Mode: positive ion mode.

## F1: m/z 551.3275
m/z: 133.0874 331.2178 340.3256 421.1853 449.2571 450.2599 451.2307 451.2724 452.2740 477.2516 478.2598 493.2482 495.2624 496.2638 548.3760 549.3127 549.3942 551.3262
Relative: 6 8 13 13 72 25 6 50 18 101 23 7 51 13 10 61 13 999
label: - - - [C26H26FO4+] - - [C28H32FO4+] - - [C30H34FO4+ loss of C3H10N2] - - - - - - - [C33H44FN2O4+ precursor]
Which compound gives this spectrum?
Ion C33H44FN2O4+, likely [M+H]+ of C33H43FN2O4; structure open. This scan alone may not settle the call. RT = 8.4 min.
Ranked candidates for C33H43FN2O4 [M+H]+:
  Cc1nc2c(cc(C3CCC(C)(C)CC3)n2C)c(-c2cc(F)c3c(c2C)CCCO3)c1C(OC(C)(C)C)C(=O)O 0.27
  not listed 0.73

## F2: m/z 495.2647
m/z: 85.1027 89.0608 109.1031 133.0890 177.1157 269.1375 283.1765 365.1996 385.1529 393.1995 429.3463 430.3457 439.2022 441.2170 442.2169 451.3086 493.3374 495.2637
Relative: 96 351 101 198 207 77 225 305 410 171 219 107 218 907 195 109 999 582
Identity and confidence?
Mass differences fit C4H8 to 439.2022. Fragments with one fitting formula: 109.1031 C8H13+, 89.0608 C4H9O2+, 85.1027 C6H13+. Often a marker: 89.0608 (polyethylene glycol unit); isomers are possible. No confident formula. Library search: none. RT = 8.1 min

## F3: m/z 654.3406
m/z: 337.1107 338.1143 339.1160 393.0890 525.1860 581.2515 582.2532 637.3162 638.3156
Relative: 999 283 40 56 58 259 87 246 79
label: - - - [C15H23O8P2+] [C25H35O8P2+] [C29H43O8P2+ loss of C4H11N] - [C33H51O8P2+ loss of NH3] -
What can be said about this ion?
Tentative composition C33H54NO8P2+. This spectrum alone may not be enough to confirm it. RT = 8.3 min.
Ranked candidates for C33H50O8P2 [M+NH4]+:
  CC(C)(C)c1ccc(OP2(=O)OCC3(CO2)COP(=O)(Oc2ccc(C(C)(C)C)cc2C(C)(C)C)OC3)c(C(C)(C)C)c1 0.30
  not listed 0.70

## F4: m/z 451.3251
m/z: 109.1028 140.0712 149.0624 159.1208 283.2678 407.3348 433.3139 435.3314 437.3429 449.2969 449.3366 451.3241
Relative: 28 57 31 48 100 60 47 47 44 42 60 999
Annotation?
Tentative composition C30H43O3+. This scan alone may not settle the call. RT = 8.4 min

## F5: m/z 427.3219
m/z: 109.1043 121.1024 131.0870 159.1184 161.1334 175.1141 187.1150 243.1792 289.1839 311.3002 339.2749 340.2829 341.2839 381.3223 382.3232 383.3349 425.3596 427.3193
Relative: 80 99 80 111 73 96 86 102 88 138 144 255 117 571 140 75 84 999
label: - [C9H13+] [C10H11+] [C12H15+] [C12H17+] [C12H15O+] [C13H15O+] - [C18H25O3+] [C20H39O2+] - - - [C27H41O+ loss of CH2O2] - [C27H43O+ loss of CO2] - [C28H43O3+ precursor]
Which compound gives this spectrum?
The ion is C28H43O3+. This scan alone may not settle the call. RT = 8.1 min

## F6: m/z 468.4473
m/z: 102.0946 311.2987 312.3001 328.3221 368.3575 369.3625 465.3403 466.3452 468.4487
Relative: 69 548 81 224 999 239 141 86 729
label: - [C20H39O2+] - [C20H42NO2+] [C23H46NO2+] - - - [C29H58NO3+ precursor]
Best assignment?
[M+H]+ of C29H57NO3; a weak lead is CCCCCCCCCCCCCCCCCC(=O)OCCN1C(C)(C)CC(O)CC1(C)C or something close to it. RT = 8.7 min.
Ranked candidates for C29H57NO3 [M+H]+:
  CCCCCCCCCCCCCCCCCC(=O)OCCN1C(C)(C)CC(O)CC1(C)C 0.67
  not listed 0.33

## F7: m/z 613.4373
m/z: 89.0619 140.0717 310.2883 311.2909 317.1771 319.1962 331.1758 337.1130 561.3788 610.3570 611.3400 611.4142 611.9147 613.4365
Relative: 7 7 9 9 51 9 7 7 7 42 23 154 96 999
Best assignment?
The ion is C32H62NaO9+. Another ion of the same compound would help confirm this. RT = 8.5 min

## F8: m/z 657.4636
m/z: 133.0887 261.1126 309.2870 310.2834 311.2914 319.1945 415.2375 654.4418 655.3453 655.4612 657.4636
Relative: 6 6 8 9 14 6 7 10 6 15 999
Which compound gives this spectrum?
Tentative composition C34H66NaO10+. This scan alone may not settle the call. RT = 8.5 min

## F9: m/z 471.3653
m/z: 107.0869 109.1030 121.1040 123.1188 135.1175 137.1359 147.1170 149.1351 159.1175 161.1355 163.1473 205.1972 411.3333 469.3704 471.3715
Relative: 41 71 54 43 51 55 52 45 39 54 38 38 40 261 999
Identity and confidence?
Fragments with one fitting formula: 149.1351 C11H17+, 123.1188 C9H15+, 109.1030 C8H13+, 107.0869 C8H11+. No confident formula. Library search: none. RT = 8.5 min

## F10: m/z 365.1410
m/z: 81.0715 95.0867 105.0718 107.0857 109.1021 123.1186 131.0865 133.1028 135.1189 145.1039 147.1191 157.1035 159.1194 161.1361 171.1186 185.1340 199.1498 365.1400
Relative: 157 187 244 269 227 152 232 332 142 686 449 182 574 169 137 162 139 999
label: [C6H9+] [C7H11+] [C8H9+] [C8H11+] [C8H13+] - [C10H11+] [C10H13+] [C10H15+] [C11H13+] [C11H15+] [C12H13+] [C12H15+] - [C13H15+] [C14H17+] - [C22H21O5+ precursor]
Which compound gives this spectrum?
Tentative composition C22H21O5+. RT = 8.8 min

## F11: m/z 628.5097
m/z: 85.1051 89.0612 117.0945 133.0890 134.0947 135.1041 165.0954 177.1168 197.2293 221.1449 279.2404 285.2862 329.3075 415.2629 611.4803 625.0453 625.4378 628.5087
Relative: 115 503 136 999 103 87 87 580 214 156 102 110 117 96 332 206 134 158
label: - [C4H9O2+] - - - [C6H15O3+] - - [C14H29+] - - - [C20H41O3+] - [C32H67O10+ loss of NH3] - - [C32H70NO10+ precursor]
Which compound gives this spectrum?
Tentative composition C32H70NO10+. This scan alone may not settle the call. RT = 8.1 min

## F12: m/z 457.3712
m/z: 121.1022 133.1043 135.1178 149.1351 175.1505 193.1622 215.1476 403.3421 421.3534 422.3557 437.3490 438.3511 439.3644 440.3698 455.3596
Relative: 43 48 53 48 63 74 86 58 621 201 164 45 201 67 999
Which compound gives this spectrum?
Mass differences fit H2O to 439.3644, 2 H2O to 421.3534. Tentative formulas, best first: C30H49O3+ (score 0.88, explains 86%); C27H53O3S+ (score 0.11, explains 81%). If C30H49O3+: fragment formulas: 439.3644 C30H47O2+, 421.3534 C30H45O+, 403.3421 C30H43+, 193.1622 C13H21O+, 175.1505 C13H19+, 149.1351 C11H17+, 135.1178 C10H15+, 121.1022 C9H13+. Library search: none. RT = 8.1 min

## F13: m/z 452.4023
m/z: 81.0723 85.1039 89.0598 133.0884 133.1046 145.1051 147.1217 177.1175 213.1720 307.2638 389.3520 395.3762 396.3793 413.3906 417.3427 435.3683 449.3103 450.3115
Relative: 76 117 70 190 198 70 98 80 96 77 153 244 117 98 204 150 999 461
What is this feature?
Tentative composition C24H54NO6+. This scan alone may not settle the call. Some main peaks are unassigned, so the spectrum may be mixed. RT = 8.1 min

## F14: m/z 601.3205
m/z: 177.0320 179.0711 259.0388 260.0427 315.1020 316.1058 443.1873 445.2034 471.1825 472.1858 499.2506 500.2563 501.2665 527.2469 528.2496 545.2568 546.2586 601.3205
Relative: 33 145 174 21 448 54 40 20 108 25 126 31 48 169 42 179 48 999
label: - - - - - - [C19H33NaO8P+] - [C20H33NaO9P+] - - - - [C24H41NaO9P+ loss of C4H10O] - [C24H43NaO10P+ loss of C4H8] - [C28H51NaO10P+ precursor]
Which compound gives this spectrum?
Ion C28H51NaO10P+, likely [M+Na]+ of C28H51O10P; structure open. This scan alone may not settle the call. RT = 8.2 min

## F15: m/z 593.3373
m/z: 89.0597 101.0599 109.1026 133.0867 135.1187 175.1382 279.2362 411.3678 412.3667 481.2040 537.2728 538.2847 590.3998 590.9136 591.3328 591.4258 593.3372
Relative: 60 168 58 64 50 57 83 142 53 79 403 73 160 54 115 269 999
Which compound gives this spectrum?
Mass differences fit C4H8 to 537.2728. Fragments with one fitting formula: 135.1187 C10H15+, 109.1026 C8H13+, 89.0597 C4H9O2+. No confident formula. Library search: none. RT = 8.7 min

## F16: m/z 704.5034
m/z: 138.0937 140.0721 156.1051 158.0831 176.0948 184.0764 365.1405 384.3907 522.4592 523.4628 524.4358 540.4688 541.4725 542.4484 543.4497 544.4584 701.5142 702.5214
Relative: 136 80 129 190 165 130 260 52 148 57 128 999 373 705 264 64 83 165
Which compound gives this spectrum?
Mass differences fit C6H10O5 to 542.4484, C6H12O6 to 524.4358. Fragments with one fitting formula: 138.0937 C8H12NO+. No confident formula. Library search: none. RT = 8.8 min

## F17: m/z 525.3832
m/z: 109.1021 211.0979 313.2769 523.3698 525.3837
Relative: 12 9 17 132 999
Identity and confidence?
The ion is C28H54NaO7+. This scan alone may not settle the call. RT = 8.6 min

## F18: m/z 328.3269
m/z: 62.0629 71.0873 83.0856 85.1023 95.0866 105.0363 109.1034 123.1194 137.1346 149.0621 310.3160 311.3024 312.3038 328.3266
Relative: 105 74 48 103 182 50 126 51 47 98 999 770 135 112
label: - [C5H11+] [C6H11+] [C6H13+] [C7H11+] - [C8H13+] [C9H15+] [C10H17+] - [C20H40NO+ loss of H2O] - - [C20H42NO2+ precursor]
Annotation?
[M+H]+ of C20H41NO2; a weak lead is NAE 18:0, CCCCCCCCCCCCCCCCCC(=O)NCCO or something close to it. RT = 8.2 min.
Ranked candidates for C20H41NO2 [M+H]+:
  NAE 18:0, CCCCCCCCCCCCCCCCCC(=O)NCCO 0.37
  not listed 0.63

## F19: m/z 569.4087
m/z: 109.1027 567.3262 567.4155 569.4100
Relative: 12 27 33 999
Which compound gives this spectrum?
The ion is C30H58NaO8+. Another ion of the same compound would help confirm this. RT = 8.6 min

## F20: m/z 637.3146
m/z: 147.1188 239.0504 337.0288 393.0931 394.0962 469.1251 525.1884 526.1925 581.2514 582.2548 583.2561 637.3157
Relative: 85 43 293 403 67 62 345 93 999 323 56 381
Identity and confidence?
Mass differences fit C4H8 to 581.2514. Fragments with one fitting formula: 147.1188 C11H15+. No confident formula. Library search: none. RT = 8.3 min

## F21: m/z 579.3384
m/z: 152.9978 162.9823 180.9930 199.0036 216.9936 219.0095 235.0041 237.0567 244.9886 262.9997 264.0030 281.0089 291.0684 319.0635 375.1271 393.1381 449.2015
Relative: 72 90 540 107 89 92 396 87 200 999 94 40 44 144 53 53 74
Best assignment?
Tentative composition C28H52O10P+. This scan alone may not settle the call. RT = 8.3 min

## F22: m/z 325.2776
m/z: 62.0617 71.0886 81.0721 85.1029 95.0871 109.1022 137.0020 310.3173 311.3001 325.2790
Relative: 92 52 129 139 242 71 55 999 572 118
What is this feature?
Fragments with one fitting formula: 95.0871 C7H11+, 85.1029 C6H13+, 81.0721 C6H9+, 62.0617 C2H8NO+. No confident formula. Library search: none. RT = 8.2 min

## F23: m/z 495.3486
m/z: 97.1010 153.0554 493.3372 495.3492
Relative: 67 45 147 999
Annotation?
Tentative composition C30H48NaO4+. This scan alone may not settle the call. RT = 8.8 min

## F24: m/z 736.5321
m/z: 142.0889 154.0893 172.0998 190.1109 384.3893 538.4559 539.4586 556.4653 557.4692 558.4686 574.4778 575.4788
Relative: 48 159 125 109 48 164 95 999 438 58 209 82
label: [C7H12NO2+] - [C8H14NO3+] [C8H16NO4+] [C24H50NO2+] [C32H60NO5+] - [C32H62NO6+] - - [C32H64NO7+] -
What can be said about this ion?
Ion C38H74NO12+, likely [M+H]+ of C38H73NO12; structure open. RT = 8.3 min.
Ranked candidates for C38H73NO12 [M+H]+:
  CCCCCCCCCCCCCCCCCCCCCCC(O)C(=O)NC(COC1OC(CO)C(O)C(O)C1O)C(O)C(O)CCCC(=O)O (in silico) 0.13
  not listed 0.87

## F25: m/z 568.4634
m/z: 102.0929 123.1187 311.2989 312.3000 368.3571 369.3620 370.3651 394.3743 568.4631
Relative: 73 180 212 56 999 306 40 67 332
label: [C5H12NO+] [C9H15+] [C20H39O2+] - [C23H46NO2+] - - [C25H48NO2+] [C33H62NO6+ precursor]
What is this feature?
Ion C33H62NO6+, likely [M+H]+ of C33H61NO6; structure open. RT = 8.7 min.
Ranked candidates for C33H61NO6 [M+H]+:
  CCCCCCCCCCCCCCCCCC(=O)OCCN1C(C)(C)CC(OC(=O)CCC(=O)O)CC1(C)C (in silico) 0.22
  not listed 0.78

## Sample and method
Source: Homo sapiens
Mass spectrometer: maXis
Preparation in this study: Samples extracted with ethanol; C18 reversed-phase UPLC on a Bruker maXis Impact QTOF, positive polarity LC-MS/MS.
Method: C18 RP-UPLC maXis Impact positive mode
Clinical group: healthy late preterm infant
Material: feces
